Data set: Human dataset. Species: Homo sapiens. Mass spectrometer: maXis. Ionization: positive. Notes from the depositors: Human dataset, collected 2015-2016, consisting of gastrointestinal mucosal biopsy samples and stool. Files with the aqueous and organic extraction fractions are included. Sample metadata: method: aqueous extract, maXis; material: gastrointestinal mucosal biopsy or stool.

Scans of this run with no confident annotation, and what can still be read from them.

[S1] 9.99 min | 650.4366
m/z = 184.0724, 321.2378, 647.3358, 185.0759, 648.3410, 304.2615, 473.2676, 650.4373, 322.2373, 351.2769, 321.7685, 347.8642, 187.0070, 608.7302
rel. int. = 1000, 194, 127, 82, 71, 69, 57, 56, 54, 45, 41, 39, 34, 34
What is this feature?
A weak lead: PC 25:1;O, C33H64NO9P, [M+H]+.

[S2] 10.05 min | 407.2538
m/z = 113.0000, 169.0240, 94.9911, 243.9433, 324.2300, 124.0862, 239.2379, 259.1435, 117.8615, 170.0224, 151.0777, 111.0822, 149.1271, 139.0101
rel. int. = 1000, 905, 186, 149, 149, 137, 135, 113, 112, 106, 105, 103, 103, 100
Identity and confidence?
Ion formula probably C20H40O6P+. Another ion of the same compound would help confirm this.

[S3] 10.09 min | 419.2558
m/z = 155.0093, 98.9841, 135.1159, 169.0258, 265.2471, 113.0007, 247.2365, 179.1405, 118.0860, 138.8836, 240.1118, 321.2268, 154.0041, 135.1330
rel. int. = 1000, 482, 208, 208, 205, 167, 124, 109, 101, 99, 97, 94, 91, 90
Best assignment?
Ion formula probably C21H40O6P+.
Chance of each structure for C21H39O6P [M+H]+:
- CPA(18:1(9Z)/0:0), CCCCCCCCC=CCCCCCCCC(=O)OCC1COP(=O)(O)O1 (0.23)
- CPA(18:1(11Z)/0:0), CCCCCCC=CCCCCCCCCCC(=O)OCC1COP(=O)(O)O1 (0.05)
- none of these (0.72)

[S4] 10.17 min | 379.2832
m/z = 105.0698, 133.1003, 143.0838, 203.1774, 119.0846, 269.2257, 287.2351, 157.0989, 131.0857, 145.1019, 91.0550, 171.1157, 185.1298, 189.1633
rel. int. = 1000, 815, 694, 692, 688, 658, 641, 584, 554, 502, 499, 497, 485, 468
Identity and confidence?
Likely the lipid MG 20:4 (C23H38O4, [M+H]+).

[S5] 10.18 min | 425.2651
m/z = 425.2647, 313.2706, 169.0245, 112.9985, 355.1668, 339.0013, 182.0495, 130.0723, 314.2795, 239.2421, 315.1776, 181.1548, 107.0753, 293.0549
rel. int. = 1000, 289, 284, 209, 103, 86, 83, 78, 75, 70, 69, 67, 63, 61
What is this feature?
Ion formula probably C20H42O7P+.

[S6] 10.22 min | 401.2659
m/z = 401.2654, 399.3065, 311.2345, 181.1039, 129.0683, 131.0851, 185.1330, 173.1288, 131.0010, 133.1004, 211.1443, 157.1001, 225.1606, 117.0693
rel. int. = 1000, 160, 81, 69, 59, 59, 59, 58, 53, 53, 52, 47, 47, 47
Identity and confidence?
Ion formula probably C23H38NaO4+. Another ion of the same compound would help confirm this.

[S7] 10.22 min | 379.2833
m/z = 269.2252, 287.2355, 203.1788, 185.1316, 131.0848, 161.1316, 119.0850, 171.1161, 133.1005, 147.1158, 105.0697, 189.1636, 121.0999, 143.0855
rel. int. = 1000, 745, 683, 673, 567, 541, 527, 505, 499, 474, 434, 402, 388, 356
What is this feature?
A weak lead: MG 20:4, C23H38O4, [M+H]+. A better scan would help confirm this.

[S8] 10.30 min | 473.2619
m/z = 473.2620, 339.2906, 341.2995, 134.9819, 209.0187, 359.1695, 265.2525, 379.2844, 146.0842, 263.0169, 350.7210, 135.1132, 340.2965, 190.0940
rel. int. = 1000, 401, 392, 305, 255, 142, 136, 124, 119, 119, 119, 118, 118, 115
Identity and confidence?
Ion C22H43NaO7P+, likely [M+Na]+ of C22H43O7P; structure open. Likely class: Glycerophospholipids. A better scan would help confirm this.
Chance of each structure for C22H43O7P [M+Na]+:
- CCCCCCCCC=CCCCCCCCC(=O)OCC(O)COP(=O)(O)OC (0.42)
- CCCCCCCCC=CCCCCCCCC(=O)OC(CO)COP(=O)(O)OC (0.12)
- (2-methoxy-3-phosphonooxypropyl) (Z)-octadec-9-enoate, CCCCCCCCC=CCCCCCCCC(=O)OCC(COP(=O)(O)O)OC (0.03)
- none of these (0.43)

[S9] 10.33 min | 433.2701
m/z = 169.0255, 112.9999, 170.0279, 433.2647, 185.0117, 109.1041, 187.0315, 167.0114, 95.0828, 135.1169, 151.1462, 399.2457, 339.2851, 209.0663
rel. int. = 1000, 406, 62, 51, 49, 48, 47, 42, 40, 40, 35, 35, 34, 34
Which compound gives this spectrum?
Ion formula probably C22H42O6P+.
Chance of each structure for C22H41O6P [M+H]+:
- CCCCCCCCC=CCCCCCCCC(=O)OCC1COP(=O)(OC)O1 (0.21)
- none of these (0.79)

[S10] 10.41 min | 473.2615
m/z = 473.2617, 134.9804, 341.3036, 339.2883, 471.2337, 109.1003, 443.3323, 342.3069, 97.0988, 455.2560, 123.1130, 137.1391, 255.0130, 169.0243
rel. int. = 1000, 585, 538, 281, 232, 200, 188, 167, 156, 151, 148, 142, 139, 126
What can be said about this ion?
A weak lead: LPA 19:1, C22H43O7P, [M+Na]+. A better scan would help confirm this.

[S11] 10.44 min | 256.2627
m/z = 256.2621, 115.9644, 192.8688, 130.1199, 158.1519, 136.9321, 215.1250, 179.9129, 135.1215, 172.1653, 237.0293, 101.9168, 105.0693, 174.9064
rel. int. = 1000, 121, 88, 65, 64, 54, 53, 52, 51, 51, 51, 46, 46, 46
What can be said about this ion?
Ion formula probably C16H34NO+. A better scan would help confirm this.

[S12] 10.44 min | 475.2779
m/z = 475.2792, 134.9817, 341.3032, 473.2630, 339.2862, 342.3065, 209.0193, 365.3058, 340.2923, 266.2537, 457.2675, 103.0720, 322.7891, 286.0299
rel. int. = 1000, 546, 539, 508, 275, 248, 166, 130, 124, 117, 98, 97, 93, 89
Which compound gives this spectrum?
Mass differences fit H2O to 457.2675. Ion formula probably C22H45NaO7P+.

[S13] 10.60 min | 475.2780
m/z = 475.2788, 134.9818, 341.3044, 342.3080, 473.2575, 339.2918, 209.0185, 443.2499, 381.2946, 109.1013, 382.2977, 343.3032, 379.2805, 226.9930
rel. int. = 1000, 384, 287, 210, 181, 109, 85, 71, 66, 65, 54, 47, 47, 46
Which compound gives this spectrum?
Mass differences fit CH4O to 443.2499. Fragment formulas: 341.3044 C21H41O3+, 134.9818 CH5NaO4P+. [M+Na]+ of C22H45O7P; a weak lead is CCCCCCCCCCCCCCCCCC(=O)OCC(O)COP(=O)(O)OC or something close to it. Likely class: Glycerophospholipids.
Chance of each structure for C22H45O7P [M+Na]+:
- CCCCCCCCCCCCCCCCCC(=O)OCC(O)COP(=O)(O)OC (0.67)
- none of these (0.33)

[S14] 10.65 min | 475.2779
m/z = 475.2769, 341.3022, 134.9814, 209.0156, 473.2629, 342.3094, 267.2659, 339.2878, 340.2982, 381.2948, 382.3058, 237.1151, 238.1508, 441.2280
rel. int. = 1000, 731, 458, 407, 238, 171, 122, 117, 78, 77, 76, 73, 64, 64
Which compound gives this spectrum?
[M+Na]+ of C22H45O7P; a weak lead is CCCCCCCCCCCCCCCCCC(=O)OCC(O)COP(=O)(O)OC or something close to it. Likely class: Glycerophospholipids.
Chance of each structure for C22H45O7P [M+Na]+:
- CCCCCCCCCCCCCCCCCC(=O)OCC(O)COP(=O)(O)OC (0.69)
- CCCCCCCCCCCCCCCCCC(=O)OC(CO)COP(=O)(O)OC (in silico) (0.03)
- none of these (0.28)

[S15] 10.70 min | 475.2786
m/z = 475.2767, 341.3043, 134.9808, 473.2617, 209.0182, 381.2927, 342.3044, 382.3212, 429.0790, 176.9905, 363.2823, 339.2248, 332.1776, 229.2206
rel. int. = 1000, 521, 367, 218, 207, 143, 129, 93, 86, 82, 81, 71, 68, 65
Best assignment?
Assigned ions: 341.3043 C21H41O3+, 176.9905 C3H7NaO5P+, 134.9808 CH5NaO4P+. [M+Na]+ of C22H45O7P; a weak lead is CCCCCCCCCCCCCCCCCC(=O)OCC(O)COP(=O)(O)OC or something close to it.
Chance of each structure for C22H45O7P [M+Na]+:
- CCCCCCCCCCCCCCCCCC(=O)OCC(O)COP(=O)(O)OC (0.40)
- (2-methoxy-3-phosphonooxypropyl) octadecanoate, CCCCCCCCCCCCCCCCCC(=O)OCC(COP(=O)(O)O)OC (0.04)
- none of these (0.56)

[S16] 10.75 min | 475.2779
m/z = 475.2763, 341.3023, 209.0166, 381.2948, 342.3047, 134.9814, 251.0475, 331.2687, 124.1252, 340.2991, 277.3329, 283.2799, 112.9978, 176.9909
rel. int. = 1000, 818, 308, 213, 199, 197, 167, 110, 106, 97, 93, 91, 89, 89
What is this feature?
Peaks explained: 381.2948 C21H42NaO4+, 341.3023 C21H41O3+, 176.9909 C3H7NaO5P+, 134.9814 CH5NaO4P+. [M+Na]+ of C22H45O7P; a weak lead is CCCCCCCCCCCCCCCCCC(=O)OCC(O)COP(=O)(O)OC or something close to it. Likely class: Glycerophospholipids.
Chance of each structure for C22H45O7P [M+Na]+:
- CCCCCCCCCCCCCCCCCC(=O)OCC(O)COP(=O)(O)OC (0.68)
- none of these (0.32)

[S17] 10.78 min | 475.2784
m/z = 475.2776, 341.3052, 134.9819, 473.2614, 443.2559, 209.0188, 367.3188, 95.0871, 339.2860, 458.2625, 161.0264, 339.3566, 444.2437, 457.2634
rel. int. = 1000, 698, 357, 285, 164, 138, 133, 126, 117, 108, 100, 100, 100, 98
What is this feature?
Mass differences fit CH4O to 443.2559. [M+Na]+ of C22H45O7P; probably CCCCCCCCCCCCCCCCCC(=O)OCC(O)COP(=O)(O)OC or a near isomer.
Chance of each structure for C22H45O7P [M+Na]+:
- CCCCCCCCCCCCCCCCCC(=O)OCC(O)COP(=O)(O)OC (0.70)
- none of these (0.30)

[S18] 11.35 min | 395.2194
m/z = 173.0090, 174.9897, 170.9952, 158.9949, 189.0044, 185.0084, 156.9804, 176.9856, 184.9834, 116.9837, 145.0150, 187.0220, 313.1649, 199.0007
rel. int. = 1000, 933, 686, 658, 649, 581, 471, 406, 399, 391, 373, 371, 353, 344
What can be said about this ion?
Likely metal adduct ion. A better scan would help confirm this.

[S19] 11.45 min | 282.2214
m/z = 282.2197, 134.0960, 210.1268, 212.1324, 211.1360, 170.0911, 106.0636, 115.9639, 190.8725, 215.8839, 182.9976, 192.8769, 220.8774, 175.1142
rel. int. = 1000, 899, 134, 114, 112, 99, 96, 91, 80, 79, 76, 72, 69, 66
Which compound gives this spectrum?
Main product ions: 210.1268 C15H16N+, 134.0960 C9H12N+. Ion C20H28N+, likely [M+H]+ of C20H27N; structure open.
Chance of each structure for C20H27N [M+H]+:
- N-phenyl-4-(2,4,4-trimethylpentan-2-yl)aniline, CC(C)(C)CC(C)(C)c1ccc(Nc2ccccc2)cc1 (0.34)
- DBDPA, CC(C)(C)c1ccc(Nc2ccc(C(C)(C)C)cc2)cc1 (0.21)
- none of these (0.45)

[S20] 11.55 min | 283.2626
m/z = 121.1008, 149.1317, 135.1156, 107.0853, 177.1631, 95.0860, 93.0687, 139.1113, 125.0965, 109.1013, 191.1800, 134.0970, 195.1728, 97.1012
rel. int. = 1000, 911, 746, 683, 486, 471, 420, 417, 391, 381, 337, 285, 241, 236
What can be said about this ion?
Ion C18H35O2+, likely [M+H]+ of C18H34O2; structure open. A better scan would help confirm this.

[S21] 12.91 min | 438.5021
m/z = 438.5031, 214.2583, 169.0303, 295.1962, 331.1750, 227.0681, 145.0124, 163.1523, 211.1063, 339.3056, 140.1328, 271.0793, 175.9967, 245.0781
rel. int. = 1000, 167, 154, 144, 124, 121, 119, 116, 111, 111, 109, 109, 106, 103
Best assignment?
Ion formula probably C30H64N+. A better scan would help confirm this. Some main peaks are unassigned, so the spectrum may be mixed.

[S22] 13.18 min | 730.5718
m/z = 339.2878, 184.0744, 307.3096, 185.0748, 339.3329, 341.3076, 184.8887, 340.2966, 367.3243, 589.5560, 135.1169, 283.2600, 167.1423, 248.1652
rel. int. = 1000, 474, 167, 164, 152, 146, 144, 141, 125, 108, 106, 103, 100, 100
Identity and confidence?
Mass differences fit C2H8NO4P to 589.5560. Fragments: 589.5560 C39H73O3+, 340.2966 C24H38N+, 339.2878 C21H39O3+, 135.1169 C10H15+. Ion formula probably C41H81NO7P+. Likely class: Glycerophospholipids.

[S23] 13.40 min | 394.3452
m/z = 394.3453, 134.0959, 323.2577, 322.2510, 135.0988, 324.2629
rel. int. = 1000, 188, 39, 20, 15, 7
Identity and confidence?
Tentatively DODPA, CC(C)(C)CC(C)(C)c1ccc(Nc2ccc(C(C)(C)CC(C)(C)C)cc2)cc1 (C28H43N, [M+H]+). Likely class: Benzene and substituted derivatives.
Chance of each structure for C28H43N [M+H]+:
- DODPA, CC(C)(C)CC(C)(C)c1ccc(Nc2ccc(C(C)(C)CC(C)(C)C)cc2)cc1 (0.57)
- CCCCCC(C)(C)c1ccc(Nc2ccc(C(C)(C)CCCCC)cc2)cc1 (0.12)
- CCC(C)(C)C(C)(C)c1ccc(Nc2ccc(C(C)(C)C(C)(C)CC)cc2)cc1 (0.04)
- none of these (0.27)

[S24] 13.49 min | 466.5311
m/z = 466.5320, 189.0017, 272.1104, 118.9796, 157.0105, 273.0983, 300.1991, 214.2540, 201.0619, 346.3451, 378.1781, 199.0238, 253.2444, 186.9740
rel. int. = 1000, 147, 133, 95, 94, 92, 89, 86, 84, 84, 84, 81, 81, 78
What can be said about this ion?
Ion formula probably C32H68N+. A better scan would help confirm this.

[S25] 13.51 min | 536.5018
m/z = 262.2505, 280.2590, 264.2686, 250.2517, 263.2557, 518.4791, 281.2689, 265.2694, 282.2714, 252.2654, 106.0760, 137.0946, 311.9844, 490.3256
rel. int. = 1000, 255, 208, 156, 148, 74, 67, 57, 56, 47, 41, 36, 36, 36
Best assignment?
Ion C34H66NO3+, likely [M+H]+ of C34H65NO3; structure open. A better scan would help confirm this.

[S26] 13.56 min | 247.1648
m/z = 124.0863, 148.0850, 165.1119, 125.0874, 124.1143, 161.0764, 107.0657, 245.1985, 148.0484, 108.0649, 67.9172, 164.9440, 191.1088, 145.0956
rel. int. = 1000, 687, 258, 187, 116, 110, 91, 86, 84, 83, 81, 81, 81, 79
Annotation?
Ion formula probably C12H19N6+. A better scan would help confirm this.

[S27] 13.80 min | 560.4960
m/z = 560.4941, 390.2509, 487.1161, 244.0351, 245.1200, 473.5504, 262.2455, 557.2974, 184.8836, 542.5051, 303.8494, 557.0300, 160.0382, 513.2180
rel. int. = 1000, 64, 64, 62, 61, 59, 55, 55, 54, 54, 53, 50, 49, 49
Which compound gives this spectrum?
The ion is C34H67NNaO3+. Another ion of the same compound would help confirm this.

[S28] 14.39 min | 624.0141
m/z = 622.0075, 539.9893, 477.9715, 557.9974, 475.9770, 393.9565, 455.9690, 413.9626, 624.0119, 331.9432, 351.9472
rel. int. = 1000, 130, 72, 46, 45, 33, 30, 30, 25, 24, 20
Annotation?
Likely inorganic or metal-containing ion.

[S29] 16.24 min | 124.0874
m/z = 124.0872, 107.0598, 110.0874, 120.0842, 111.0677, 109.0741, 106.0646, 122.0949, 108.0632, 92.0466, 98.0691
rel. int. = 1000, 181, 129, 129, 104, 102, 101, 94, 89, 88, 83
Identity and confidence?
Mass differences fit NH3 to 107.0598. The ion is C6H10N3+. A better scan would help confirm this.
